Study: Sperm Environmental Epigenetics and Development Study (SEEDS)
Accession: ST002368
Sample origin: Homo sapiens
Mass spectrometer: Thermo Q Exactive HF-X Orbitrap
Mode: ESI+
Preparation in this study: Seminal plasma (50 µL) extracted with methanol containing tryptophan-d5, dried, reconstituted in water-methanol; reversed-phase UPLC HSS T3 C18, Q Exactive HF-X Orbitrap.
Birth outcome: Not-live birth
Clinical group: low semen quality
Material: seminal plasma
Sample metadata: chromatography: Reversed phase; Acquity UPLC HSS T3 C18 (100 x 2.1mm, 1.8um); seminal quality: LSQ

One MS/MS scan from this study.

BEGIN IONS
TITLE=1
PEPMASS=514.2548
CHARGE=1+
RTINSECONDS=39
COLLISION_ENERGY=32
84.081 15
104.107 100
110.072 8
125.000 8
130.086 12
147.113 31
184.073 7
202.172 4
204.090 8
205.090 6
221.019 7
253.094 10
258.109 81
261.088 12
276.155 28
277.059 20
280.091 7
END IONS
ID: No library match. Formula: undetermined. Small ions: 147.113 C6H15N2O2+, 130.086 C6H12NO2+, 110.072 C5H8N3+, 104.107 C5H14NO+, 84.081 C5H10N+. Commonly read as 104.107 (choline), though other structures fit.
